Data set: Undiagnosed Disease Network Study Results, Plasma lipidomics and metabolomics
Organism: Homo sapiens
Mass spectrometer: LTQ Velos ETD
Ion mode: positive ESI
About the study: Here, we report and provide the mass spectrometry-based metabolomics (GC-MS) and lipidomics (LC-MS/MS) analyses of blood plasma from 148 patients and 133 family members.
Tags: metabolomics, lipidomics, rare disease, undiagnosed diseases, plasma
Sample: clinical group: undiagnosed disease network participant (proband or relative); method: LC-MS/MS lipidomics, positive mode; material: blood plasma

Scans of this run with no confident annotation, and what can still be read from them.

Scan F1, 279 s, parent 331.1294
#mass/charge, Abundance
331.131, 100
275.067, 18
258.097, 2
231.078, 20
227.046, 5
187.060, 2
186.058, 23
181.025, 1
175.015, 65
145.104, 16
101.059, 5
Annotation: Losses from the precursor: C4H8 to 275.067. Low-mass fragments fit 101.059 C5H9O2+.

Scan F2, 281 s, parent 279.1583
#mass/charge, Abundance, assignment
168.890, 2, 
165.073, 4, 
149.023, 100, C8H5O3+
130.014, 1, 
96.040, 2, 
Annotation: Likely formula C16H22O4 ([M+H]+, ion C16H23O4+). Class: Benzene and substituted derivatives. Confidence 0.77.
Chance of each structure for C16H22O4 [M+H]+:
27% Dibutyl phthalate, CCCCOC(=O)c1ccccc1C(=O)OCCCC
7% Diisobutyl phthalate, CC(C)COC(=O)c1ccccc1C(=O)OCC(C)C
6% Octyl hydrogen phthalate, CCCCCCCCOC(=O)c1ccccc1C(=O)O
60% none of these

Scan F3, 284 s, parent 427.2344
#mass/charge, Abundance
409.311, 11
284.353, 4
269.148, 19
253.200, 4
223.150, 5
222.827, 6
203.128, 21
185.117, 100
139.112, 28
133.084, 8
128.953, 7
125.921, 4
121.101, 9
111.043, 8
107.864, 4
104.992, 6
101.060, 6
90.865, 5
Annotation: Low-mass fragments fit 139.112 C9H15O+, 121.101 C9H13+, 111.043 C6H7O2+.

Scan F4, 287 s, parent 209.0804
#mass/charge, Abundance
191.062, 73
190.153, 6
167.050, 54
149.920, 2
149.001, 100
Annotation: Ion formula probably C11H13O4+. A better scan would help confirm this. Much of the strong signal is not assigned to this ion.

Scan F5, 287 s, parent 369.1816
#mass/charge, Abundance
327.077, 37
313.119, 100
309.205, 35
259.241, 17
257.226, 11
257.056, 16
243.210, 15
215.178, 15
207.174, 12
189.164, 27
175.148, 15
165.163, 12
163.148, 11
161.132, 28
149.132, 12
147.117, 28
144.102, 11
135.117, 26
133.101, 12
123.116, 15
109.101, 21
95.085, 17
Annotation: Ion formula probably C21H25N2O4+.

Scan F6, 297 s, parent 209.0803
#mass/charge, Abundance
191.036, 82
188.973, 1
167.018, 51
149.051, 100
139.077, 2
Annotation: Ion formula probably C11H13O4+. A better scan would help confirm this. Much of the strong signal is not assigned to this ion.

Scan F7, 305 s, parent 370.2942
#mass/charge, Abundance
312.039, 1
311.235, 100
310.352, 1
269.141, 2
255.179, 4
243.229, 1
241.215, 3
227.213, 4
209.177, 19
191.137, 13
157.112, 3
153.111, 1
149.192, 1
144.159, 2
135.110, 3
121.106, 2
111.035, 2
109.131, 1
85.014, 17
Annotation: Ion formula probably C21H40NO4+. A better scan would help confirm this. Much of the strong signal is not assigned to this ion.

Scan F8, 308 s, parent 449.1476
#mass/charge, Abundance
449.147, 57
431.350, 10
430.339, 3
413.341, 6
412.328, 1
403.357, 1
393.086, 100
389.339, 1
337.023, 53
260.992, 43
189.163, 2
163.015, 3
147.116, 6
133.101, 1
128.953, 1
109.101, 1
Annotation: Losses from the precursor: C4H8 to 393.086. Low-mass fragments fit 147.116 C11H15+. Candidate ion formulas, none certain: C20H25N4O6S+ 0.36; C19H31O8P2+ 0.29.

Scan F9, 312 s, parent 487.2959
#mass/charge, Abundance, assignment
431.234, 14, C25H36O4P+ (C4H8 lost)
375.171, 100, C21H28O4P+
319.109, 18, C17H20O4P+
263.047, 1, 
Annotation: [M+H]+ of C29H43O4P; best candidate, uncertain: CC(C)(C)c1cc2c(c(C(C)(C)C)c1)OP(=O)(O)Oc1c(cc(C(C)(C)C)cc1C(C)(C)C)C2. Class: Organic phosphoric acids and derivatives. Confidence 0.54.
Chance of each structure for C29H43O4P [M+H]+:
54% CC(C)(C)c1cc2c(c(C(C)(C)C)c1)OP(=O)(O)Oc1c(cc(C(C)(C)C)cc1C(C)(C)C)C2
4% CC(C)(C)c1ccc2c(C(C)(C)C)c1Cc1c(C(C)(C)C)ccc(c1C(C)(C)C)OP(=O)(O)O2
4% COP1(=O)Oc2c(cc(C(C)(C)C)cc2C(C)(C)C)-c2cc(C(C)(C)C)cc(C(C)(C)C)c2O1
4% CC(C)(C)c1cc2c(c(C(C)(C)C)c1)Cc1c(cc(C(C)(C)C)cc1C(C)(C)C)OP(=O)(O)O2
34% none of these

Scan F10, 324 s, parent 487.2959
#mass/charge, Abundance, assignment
431.234, 15, C25H36O4P+ (C4H8 lost)
375.171, 100, C21H28O4P+
319.109, 18, C17H20O4P+
263.046, 1, 
Annotation: [M+H]+ of C29H43O4P; best candidate, uncertain: CC(C)(C)c1cc2c(c(C(C)(C)C)c1)OP(=O)(O)Oc1c(cc(C(C)(C)C)cc1C(C)(C)C)C2. Class: Organic phosphoric acids and derivatives. Confidence 0.54.
Chance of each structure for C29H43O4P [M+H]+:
54% CC(C)(C)c1cc2c(c(C(C)(C)C)c1)OP(=O)(O)Oc1c(cc(C(C)(C)C)cc1C(C)(C)C)C2
4% CC(C)(C)c1ccc2c(C(C)(C)C)c1Cc1c(C(C)(C)C)ccc(c1C(C)(C)C)OP(=O)(O)O2
4% COP1(=O)Oc2c(cc(C(C)(C)C)cc2C(C)(C)C)-c2cc(C(C)(C)C)cc(C(C)(C)C)c2O1
4% CC(C)(C)c1cc2c(c(C(C)(C)C)c1)Cc1c(cc(C(C)(C)C)cc1C(C)(C)C)OP(=O)(O)O2
34% none of these

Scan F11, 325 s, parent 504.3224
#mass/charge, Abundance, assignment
487.296, 19, C29H44O4P+ (NH3 lost)
448.172, 3, 
447.167, 2, 
431.233, 67, C25H36O4P+ (C4H11N lost)
375.171, 100, C21H28O4P+
353.187, 1, 
319.108, 7, C17H20O4P+
218.102, 1, 
217.098, 5, C10H18O3P+
Annotation: Ion formula probably C29H47NO4P+. Confidence 0.59.
Chance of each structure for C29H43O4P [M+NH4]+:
47% CC(C)(C)c1cc2c(c(C(C)(C)C)c1)OP(=O)(O)Oc1c(cc(C(C)(C)C)cc1C(C)(C)C)C2
53% none of these

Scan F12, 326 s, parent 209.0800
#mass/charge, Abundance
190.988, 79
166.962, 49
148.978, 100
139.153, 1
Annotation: Ion formula probably C11H13O4+. A better scan would help confirm this. Much of the strong signal is not assigned to this ion.

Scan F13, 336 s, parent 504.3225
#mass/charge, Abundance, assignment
487.296, 20, C29H44O4P+ (NH3 lost)
431.233, 66, C25H36O4P+ (C4H11N lost)
375.171, 100, C21H28O4P+
319.108, 6, C17H20O4P+
Annotation: Ion formula probably C29H47NO4P+. Confidence 0.59.
Chance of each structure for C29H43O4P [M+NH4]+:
47% CC(C)(C)c1cc2c(c(C(C)(C)C)c1)OP(=O)(O)Oc1c(cc(C(C)(C)C)cc1C(C)(C)C)C2
53% none of these

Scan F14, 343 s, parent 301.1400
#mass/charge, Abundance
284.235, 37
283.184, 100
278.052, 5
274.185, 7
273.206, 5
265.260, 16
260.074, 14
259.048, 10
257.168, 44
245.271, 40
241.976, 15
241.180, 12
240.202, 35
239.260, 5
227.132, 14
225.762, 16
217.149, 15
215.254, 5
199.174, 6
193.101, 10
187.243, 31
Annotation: Ion formula C16H22NaO4+; adduct and structure open. Another ion of the same compound would help confirm this.

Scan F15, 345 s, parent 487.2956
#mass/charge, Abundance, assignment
431.233, 15, C25H36O4P+ (C4H8 lost)
375.171, 100, C21H28O4P+
319.109, 18, C17H20O4P+
263.046, 1, 
Annotation: [M+H]+ of C29H43O4P; best candidate, uncertain: CC(C)(C)c1cc2c(c(C(C)(C)C)c1)OP(=O)(O)Oc1c(cc(C(C)(C)C)cc1C(C)(C)C)C2. Class: Organic phosphoric acids and derivatives. Confidence 0.54.
Chance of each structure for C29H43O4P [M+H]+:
54% CC(C)(C)c1cc2c(c(C(C)(C)C)c1)OP(=O)(O)Oc1c(cc(C(C)(C)C)cc1C(C)(C)C)C2
4% CC(C)(C)c1ccc2c(C(C)(C)C)c1Cc1c(C(C)(C)C)ccc(c1C(C)(C)C)OP(=O)(O)O2
4% COP1(=O)Oc2c(cc(C(C)(C)C)cc2C(C)(C)C)-c2cc(C(C)(C)C)cc(C(C)(C)C)c2O1
4% CC(C)(C)c1cc2c(c(C(C)(C)C)c1)Cc1c(cc(C(C)(C)C)cc1C(C)(C)C)OP(=O)(O)O2
34% none of these

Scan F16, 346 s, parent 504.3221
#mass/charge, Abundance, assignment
487.296, 18, C29H44O4P+ (NH3 lost)
431.233, 63, C25H36O4P+ (C4H11N lost)
375.171, 100, C21H28O4P+
319.108, 6, C17H20O4P+
Annotation: Ion formula probably C29H47NO4P+. Confidence 0.59.
Chance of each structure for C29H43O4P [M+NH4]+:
47% CC(C)(C)c1cc2c(c(C(C)(C)C)c1)OP(=O)(O)Oc1c(cc(C(C)(C)C)cc1C(C)(C)C)C2
53% none of these

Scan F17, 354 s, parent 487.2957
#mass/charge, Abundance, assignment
431.234, 15, C25H36O4P+ (C4H8 lost)
375.172, 100, C21H28O4P+
319.109, 18, C17H20O4P+
Annotation: [M+H]+ of C29H43O4P; best candidate, uncertain: CC(C)(C)c1cc2c(c(C(C)(C)C)c1)OP(=O)(O)Oc1c(cc(C(C)(C)C)cc1C(C)(C)C)C2. Class: Organic phosphoric acids and derivatives. Confidence 0.53.
Chance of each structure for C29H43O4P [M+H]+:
53% CC(C)(C)c1cc2c(c(C(C)(C)C)c1)OP(=O)(O)Oc1c(cc(C(C)(C)C)cc1C(C)(C)C)C2
4% CC(C)(C)c1ccc2c(C(C)(C)C)c1Cc1c(C(C)(C)C)ccc(c1C(C)(C)C)OP(=O)(O)O2
4% COP1(=O)Oc2c(cc(C(C)(C)C)cc2C(C)(C)C)-c2cc(C(C)(C)C)cc(C(C)(C)C)c2O1
4% CC(C)(C)c1cc2c(c(C(C)(C)C)c1)Cc1c(cc(C(C)(C)C)cc1C(C)(C)C)OP(=O)(O)O2
35% none of these

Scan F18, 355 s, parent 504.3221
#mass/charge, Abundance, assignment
487.296, 20, C29H44O4P+ (NH3 lost)
431.233, 69, C25H36O4P+ (C4H11N lost)
375.171, 100, C21H28O4P+
319.108, 7, C17H20O4P+
Annotation: Ion formula probably C29H47NO4P+. Confidence 0.59.
Chance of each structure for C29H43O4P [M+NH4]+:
47% CC(C)(C)c1cc2c(c(C(C)(C)C)c1)OP(=O)(O)Oc1c(cc(C(C)(C)C)cc1C(C)(C)C)C2
53% none of these

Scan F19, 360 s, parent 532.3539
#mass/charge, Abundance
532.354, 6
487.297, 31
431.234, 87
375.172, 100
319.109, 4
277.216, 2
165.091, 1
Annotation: Losses from the precursor: C2H7N to 487.297. Candidate ion formulas, none certain: C31H51NO4P+ 0.69. Top candidate: [M+H]+ of C31H50NO4P. If C31H51NO4P+: fragments: 487.297 C29H44O4P+, 431.234 C25H36O4P+, 375.172 C21H28O4P+, 319.109 C17H20O4P+.

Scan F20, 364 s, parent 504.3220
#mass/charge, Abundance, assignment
487.296, 18, C29H44O4P+ (NH3 lost)
431.233, 66, C25H36O4P+ (C4H11N lost)
375.171, 100, C21H28O4P+
319.108, 7, C17H20O4P+
Annotation: Ion formula probably C29H47NO4P+. Confidence 0.59.
Chance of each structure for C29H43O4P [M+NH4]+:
47% CC(C)(C)c1cc2c(c(C(C)(C)C)c1)OP(=O)(O)Oc1c(cc(C(C)(C)C)cc1C(C)(C)C)C2
53% none of these

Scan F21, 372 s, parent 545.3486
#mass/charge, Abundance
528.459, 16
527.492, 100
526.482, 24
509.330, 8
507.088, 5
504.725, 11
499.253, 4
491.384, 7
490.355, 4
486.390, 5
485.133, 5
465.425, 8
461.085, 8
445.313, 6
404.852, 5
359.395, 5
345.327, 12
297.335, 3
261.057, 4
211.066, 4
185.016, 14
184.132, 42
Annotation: Ion formula probably C31H50N2O4P+. Another ion of the same compound would help confirm this. Much of the strong signal is not assigned to this ion.

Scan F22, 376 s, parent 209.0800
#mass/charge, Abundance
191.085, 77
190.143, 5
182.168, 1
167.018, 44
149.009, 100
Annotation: Ion formula probably C11H13O4+. Much of the strong signal is not assigned to this ion.
